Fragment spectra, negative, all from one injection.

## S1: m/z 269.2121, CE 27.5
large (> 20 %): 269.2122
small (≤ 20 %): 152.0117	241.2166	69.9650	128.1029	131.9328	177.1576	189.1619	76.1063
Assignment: Best ion formula, uncertain: C16H29O3-.

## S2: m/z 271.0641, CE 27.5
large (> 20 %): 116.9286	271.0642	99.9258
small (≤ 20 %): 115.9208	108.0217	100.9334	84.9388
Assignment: Reads as inorganic or metal-containing ion. (p = 0.80).

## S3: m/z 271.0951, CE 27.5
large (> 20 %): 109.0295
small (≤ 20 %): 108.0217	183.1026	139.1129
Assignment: Ranked ion formulas (unconfirmed): C9H20O7P- 0.78. Small ions: 109.0295 C6H5O2-.

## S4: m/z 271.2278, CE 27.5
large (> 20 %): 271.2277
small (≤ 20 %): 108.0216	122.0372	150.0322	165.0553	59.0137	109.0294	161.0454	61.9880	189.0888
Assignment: Best ion formula, uncertain: C16H31O3-.

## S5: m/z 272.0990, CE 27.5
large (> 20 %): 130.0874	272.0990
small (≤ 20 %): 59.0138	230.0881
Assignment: Ranked ion formulas (unconfirmed): C8H18NO9- 0.83. Assuming C8H18NO9-: fragment formulas: 230.0881 C6H16NO8-, 59.0138 C2H3O2-.

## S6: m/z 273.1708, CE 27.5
large (> 20 %): 273.1707 [precursor]	115.0401 [C5H7O3-]	59.0138 [C2H3O2-]	139.1128 [C9H15O-]
small (≤ 20 %): 71.0138 [C3H3O2-]	99.0816 [C6H11O-]	127.1130 [C8H15O-]	157.1237 [C9H17O2-]	137.0973 [C9H13O-]	71.0502 [C4H7O-]
Assignment: A weak lead: FA 14:1;O3, C14H26O5, [M-H]-. (p = 0.65).

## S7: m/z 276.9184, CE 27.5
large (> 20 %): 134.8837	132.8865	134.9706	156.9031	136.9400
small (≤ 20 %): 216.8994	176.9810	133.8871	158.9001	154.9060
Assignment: Reads as inorganic or metal-containing ion. (p = 0.65).

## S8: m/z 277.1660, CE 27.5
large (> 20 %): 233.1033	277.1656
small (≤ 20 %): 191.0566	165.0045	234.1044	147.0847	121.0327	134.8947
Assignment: Ranked ion formulas (unconfirmed): C13H25O6- 0.90. The first would be C13H26O6 as [M-H]-. Assuming C13H25O6-: peaks explained: 233.1033 C10H17O6-, 191.0566 C7H11O6-.

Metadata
Species named by the depositors: Stemona japonica
Acquired on: Q Exactive
Study: Reference metabolome of Stemona japonica, several tissues, redundant spectra removed
